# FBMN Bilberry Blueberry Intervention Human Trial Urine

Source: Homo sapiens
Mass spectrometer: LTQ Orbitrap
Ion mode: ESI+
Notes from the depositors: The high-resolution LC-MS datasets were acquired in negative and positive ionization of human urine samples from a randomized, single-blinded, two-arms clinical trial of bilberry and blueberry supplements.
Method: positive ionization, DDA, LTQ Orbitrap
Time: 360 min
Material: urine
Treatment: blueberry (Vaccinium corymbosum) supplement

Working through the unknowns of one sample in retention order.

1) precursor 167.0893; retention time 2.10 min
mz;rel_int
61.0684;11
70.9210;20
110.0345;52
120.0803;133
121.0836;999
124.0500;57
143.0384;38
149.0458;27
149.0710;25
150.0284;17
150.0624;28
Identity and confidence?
Losses from the precursor: CH2O2 to 121.0836. Composition C9H12NO2+; not identified further. The selected precursor is its M+1 isotope peak.

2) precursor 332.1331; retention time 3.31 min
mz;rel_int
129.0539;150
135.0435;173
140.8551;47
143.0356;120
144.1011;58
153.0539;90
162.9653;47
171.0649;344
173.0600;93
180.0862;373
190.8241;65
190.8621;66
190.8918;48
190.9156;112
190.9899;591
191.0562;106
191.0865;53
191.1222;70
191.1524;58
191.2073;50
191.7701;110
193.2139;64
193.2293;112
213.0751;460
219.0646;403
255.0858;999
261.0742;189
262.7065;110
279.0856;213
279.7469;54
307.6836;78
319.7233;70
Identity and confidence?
Losses from the precursor: C8H13NO5 to 129.0539. No formula scored well. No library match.

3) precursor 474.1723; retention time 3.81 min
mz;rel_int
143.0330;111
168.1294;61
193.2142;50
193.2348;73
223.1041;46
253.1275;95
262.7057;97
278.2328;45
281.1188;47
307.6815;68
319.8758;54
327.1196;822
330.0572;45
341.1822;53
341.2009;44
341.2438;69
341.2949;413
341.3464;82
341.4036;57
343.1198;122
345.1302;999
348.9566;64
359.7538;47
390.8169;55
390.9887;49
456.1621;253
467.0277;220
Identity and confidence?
Losses from the precursor: H2O to 456.1621, C5H7NO3 to 345.1302. Tentatively Folinic acid, Nc1nc(=O)c2c([nH]1)NCC(CNc1ccc(C(=O)NC(CCC(=O)O)C(=O)O)cc1)N2C=O or a related isomer (C20H23N7O7, [M+H]+).
Possible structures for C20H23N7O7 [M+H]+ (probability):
- Folinic acid, Nc1nc(=O)c2c([nH]1)NCC(CNc1ccc(C(=O)NC(CCC(=O)O)C(=O)O)cc1)N2C=O: 0.35
- 10-Formyltetrahydrofolate, Nc1nc2c(c(=O)[nH]1)NC(CN(C=O)c1ccc(C(=O)NC(CCC(=O)O)C(=O)O)cc1)CN2: 0.14
- N=c1nc(O)c2c([nH]1)N=CC(CNc1ccc(C(=O)NC(CCC(=O)O)C(=O)O)cc1)N2CO: 0.04
- CN1C(=O)c2nc(N)nc(=O)n2CC1CNc1ccc(C(=O)NC(CCC(=O)O)C(=O)O)cc1: 0.04
- something else: 0.43

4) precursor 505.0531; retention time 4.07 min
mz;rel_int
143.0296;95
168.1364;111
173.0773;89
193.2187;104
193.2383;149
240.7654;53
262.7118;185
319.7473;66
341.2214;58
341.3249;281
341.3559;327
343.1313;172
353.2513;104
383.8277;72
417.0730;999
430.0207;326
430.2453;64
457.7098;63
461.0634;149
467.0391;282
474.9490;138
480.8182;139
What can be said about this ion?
Losses from the precursor: CO2 to 461.0634, C2H5NO2 to 430.0207. No formula scored well. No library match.

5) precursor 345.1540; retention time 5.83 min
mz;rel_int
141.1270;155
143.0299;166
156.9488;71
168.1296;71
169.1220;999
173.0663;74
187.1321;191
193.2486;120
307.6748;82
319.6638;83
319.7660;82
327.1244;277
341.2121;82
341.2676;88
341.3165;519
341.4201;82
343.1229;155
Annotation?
Losses from the precursor: C6H8O6 to 169.1220. Peaks explained: 187.1321 C10H19O3+, 169.1220 C10H17O2+. Tentative composition C16H25O8+.

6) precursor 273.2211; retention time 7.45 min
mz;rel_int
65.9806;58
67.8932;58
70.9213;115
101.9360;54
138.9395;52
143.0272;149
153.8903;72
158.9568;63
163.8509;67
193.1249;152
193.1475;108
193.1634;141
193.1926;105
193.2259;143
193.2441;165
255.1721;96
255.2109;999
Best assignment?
Losses from the precursor: H2O to 255.2109. C19H29O+; most likely C19H28O as [M+H]+. No structure assigned. Much of the strong signal is not assigned to this ion.

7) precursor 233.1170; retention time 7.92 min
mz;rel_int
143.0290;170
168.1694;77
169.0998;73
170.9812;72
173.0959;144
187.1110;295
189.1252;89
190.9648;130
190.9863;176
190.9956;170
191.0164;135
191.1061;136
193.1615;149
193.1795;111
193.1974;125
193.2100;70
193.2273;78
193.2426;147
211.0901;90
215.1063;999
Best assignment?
Losses from the precursor: H2O to 215.1063, C2H2O to 191.1061, CH2O2 to 187.1110, C2H4O2 to 173.0959. Main product ions: 215.1063 C14H15O2+, 191.1061 C12H15O2+, 187.1110 C13H15O+, 173.0959 C12H13O+. C14H17O3+; most likely C14H16O3 as [M+H]+. No structure assigned.

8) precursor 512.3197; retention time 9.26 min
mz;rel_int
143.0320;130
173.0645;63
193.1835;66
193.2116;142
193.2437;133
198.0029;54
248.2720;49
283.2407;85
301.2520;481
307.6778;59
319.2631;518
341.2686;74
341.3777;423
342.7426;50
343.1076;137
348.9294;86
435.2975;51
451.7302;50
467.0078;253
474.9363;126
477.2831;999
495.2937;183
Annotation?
Losses from the precursor: NH3 to 495.2937, H2O + NH3 to 477.2831. Tentative formulas, best first: C27H46NO8+ 0.18. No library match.
